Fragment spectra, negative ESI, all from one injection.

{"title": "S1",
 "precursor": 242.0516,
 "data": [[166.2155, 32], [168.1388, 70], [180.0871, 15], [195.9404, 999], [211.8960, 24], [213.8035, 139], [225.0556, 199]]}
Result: Reads as inorganic or metal-containing ion. RT 756 s. Energy setting: 35.

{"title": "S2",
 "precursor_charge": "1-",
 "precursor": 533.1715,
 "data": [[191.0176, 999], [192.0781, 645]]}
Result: Tentative composition C19H33O17-. This scan alone may not settle the call. Some main peaks are unassigned, so the spectrum may be mixed. RT 794 s. Energy setting: 35.

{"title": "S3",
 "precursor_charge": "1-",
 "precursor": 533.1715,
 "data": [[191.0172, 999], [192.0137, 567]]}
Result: Tentative composition C19H33O17-. This scan alone may not settle the call. Some main peaks are unassigned, so the spectrum may be mixed. RT 795 s. Energy setting: 35.

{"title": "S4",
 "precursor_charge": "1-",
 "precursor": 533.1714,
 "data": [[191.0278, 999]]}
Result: Tentative composition C19H33O17-. This scan alone may not settle the call. Some main peaks are unassigned, so the spectrum may be mixed. RT 797 s. Energy setting: 35.

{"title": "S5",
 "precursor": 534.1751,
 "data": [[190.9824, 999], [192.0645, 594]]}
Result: Tentative composition C19H33O17-. What was isolated is the M+1 isotope of that ion. RT 800 s. Energy setting: 35.

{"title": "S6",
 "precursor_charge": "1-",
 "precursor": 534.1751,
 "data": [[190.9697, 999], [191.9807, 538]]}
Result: Tentative composition C19H33O17-. What was isolated is the M+1 isotope of that ion. RT 801 s. Energy setting: 35.

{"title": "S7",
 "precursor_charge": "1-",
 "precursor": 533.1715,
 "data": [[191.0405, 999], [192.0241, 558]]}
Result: Tentative composition C19H33O17-. This scan alone may not settle the call. RT 803 s. Energy setting: 35.

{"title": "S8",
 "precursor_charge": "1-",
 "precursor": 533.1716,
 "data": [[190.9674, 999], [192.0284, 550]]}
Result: Tentative composition C19H33O17-. This scan alone may not settle the call. RT 804 s. Energy setting: 35.
Structure candidates, most likely first: Glycan 3-Fucosyllactose, CC1OC(OC2C(O)C(O)OC(CO)C2OC2OC(CO)C(O)C(O)C2O)C(O)C(O)C1O as [M+HCOO]-: 0.03; OCC(O)C1OC(O)C(O)C(OC2OC(CO)C(OC3OC(CO)C(O)C(O)C3O)C(O)C2O)C1O as [M-H]-: 0.03; OCC(O)C1OC(OCC2OC(OC3C(O)OC(CO)C(O)C3O)C(O)C(O)C2O)C(O)C(O)C1O as [M-H]-: 0.03; OCC(O)C1OC(OCC2OC(O)C(O)C(O)C2O)C(O)C(O)C1OC1OC(CO)C(O)C(O)C1O as [M-H]-: 0.03; none of these: 0.88

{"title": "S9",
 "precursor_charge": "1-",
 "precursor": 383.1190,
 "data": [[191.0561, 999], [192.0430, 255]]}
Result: Tentative composition C14H23O12-. RT 804 s. Energy setting: 35.

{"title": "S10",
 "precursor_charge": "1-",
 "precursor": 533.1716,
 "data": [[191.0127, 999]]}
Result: Tentative composition C19H33O17-. This scan alone may not settle the call. RT 805 s. Energy setting: 35.

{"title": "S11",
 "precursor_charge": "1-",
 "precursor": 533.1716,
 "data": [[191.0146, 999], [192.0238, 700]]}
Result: Tentative composition C19H33O17-. This scan alone may not settle the call. RT 805 s. Energy setting: 35.
Structure candidates, most likely first: Glycan 3-Fucosyllactose, CC1OC(OC2C(O)C(O)OC(CO)C2OC2OC(CO)C(O)C(O)C2O)C(O)C(O)C1O as [M+HCOO]-: 0.03; OCC(O)C1OC(O)C(O)C(OC2OC(CO)C(OC3OC(CO)C(O)C(O)C3O)C(O)C2O)C1O as [M-H]-: 0.03; OCC(O)C1OC(OCC2OC(OC3C(O)OC(CO)C(O)C3O)C(O)C(O)C2O)C(O)C(O)C1O as [M-H]-: 0.03; OCC(O)C1OC(OCC2OC(O)C(O)C(O)C2O)C(O)C(O)C1OC1OC(CO)C(O)C(O)C1O as [M-H]-: 0.03; none of these: 0.88

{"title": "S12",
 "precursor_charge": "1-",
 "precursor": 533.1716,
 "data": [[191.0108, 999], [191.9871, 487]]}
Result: Tentative composition C19H33O17-. This scan alone may not settle the call. Some main peaks are unassigned, so the spectrum may be mixed. RT 807 s. Energy setting: 35.

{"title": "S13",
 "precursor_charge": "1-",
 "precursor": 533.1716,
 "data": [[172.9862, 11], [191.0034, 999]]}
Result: Tentative composition C19H33O17-. This scan alone may not settle the call. RT 808 s. Energy setting: 35.

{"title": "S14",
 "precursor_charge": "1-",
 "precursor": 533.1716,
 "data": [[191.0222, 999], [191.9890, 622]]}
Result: Tentative composition C19H33O17-. This scan alone may not settle the call. Some main peaks are unassigned, so the spectrum may be mixed. RT 808 s. Energy setting: 35.

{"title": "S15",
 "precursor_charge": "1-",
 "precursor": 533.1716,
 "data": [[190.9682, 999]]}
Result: Tentative composition C19H33O17-. This scan alone may not settle the call. RT 809 s. Energy setting: 35.
Structure candidates, most likely first: Glycan 3-Fucosyllactose, CC1OC(OC2C(O)C(O)OC(CO)C2OC2OC(CO)C(O)C(O)C2O)C(O)C(O)C1O as [M+HCOO]-: 0.03; OCC(O)C1OC(O)C(O)C(OC2OC(CO)C(OC3OC(CO)C(O)C(O)C3O)C(O)C2O)C1O as [M-H]-: 0.03; OCC(O)C1OC(OCC2OC(OC3C(O)OC(CO)C(O)C3O)C(O)C(O)C2O)C(O)C(O)C1O as [M-H]-: 0.03; OCC(O)C1OC(OCC2OC(O)C(O)C(O)C2O)C(O)C(O)C1OC1OC(CO)C(O)C(O)C1O as [M-H]-: 0.03; none of these: 0.88

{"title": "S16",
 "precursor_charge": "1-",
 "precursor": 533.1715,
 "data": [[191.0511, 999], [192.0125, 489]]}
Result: Tentative composition C19H33O17-. This scan alone may not settle the call. RT 811 s. Energy setting: 35.
Structure candidates, most likely first: Glycan 3-Fucosyllactose, CC1OC(OC2C(O)C(O)OC(CO)C2OC2OC(CO)C(O)C(O)C2O)C(O)C(O)C1O as [M+HCOO]-: 0.03; OCC(O)C1OC(O)C(O)C(OC2OC(CO)C(OC3OC(CO)C(O)C(O)C3O)C(O)C2O)C1O as [M-H]-: 0.03; OCC(O)C1OC(OCC2OC(OC3C(O)OC(CO)C(O)C3O)C(O)C(O)C2O)C(O)C(O)C1O as [M-H]-: 0.03; OCC(O)C1OC(OCC2OC(O)C(O)C(O)C2O)C(O)C(O)C1OC1OC(CO)C(O)C(O)C1O as [M-H]-: 0.03; none of these: 0.88

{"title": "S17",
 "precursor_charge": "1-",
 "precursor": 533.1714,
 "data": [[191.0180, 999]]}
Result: Tentative composition C19H33O17-. This scan alone may not settle the call. RT 812 s. Energy setting: 35.

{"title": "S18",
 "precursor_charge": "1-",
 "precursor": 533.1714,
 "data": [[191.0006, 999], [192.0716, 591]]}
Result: Tentative composition C19H33O17-. This scan alone may not settle the call. Some main peaks are unassigned, so the spectrum may be mixed. RT 812 s. Energy setting: 35.

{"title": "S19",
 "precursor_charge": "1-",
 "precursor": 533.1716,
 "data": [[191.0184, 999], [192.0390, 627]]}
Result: Tentative composition C19H33O17-. This scan alone may not settle the call. RT 813 s. Energy setting: 35.

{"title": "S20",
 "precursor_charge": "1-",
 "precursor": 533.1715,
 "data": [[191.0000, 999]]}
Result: Tentative composition C19H33O17-. This scan alone may not settle the call. RT 815 s. Energy setting: 35.

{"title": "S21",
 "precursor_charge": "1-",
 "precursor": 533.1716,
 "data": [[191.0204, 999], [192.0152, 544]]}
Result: Tentative composition C19H33O17-. This scan alone may not settle the call. RT 821 s. Energy setting: 35.
Structure candidates, most likely first: Glycan 3-Fucosyllactose, CC1OC(OC2C(O)C(O)OC(CO)C2OC2OC(CO)C(O)C(O)C2O)C(O)C(O)C1O as [M+HCOO]-: 0.03; OCC(O)C1OC(O)C(O)C(OC2OC(CO)C(OC3OC(CO)C(O)C(O)C3O)C(O)C2O)C1O as [M-H]-: 0.03; OCC(O)C1OC(OCC2OC(OC3C(O)OC(CO)C(O)C3O)C(O)C(O)C2O)C(O)C(O)C1O as [M-H]-: 0.03; OCC(O)C1OC(OCC2OC(O)C(O)C(O)C2O)C(O)C(O)C1OC1OC(CO)C(O)C(O)C1O as [M-H]-: 0.03; none of these: 0.88

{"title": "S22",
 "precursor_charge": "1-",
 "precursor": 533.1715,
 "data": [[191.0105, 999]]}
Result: Tentative composition C19H33O17-. This scan alone may not settle the call. Some main peaks are unassigned, so the spectrum may be mixed. RT 822 s. Energy setting: 35.

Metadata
Listed for the study as a whole: Petroselinum crispum, blank sample
Mass spectrometer: LTQ-FT (Thermo Fisher Scientific)
This injection: cultivar: Paramount; tissue: shoot; treatment: cultivation shelf grown; organism: Petroselinum crispum
Title: LC-MS analysis of parsley
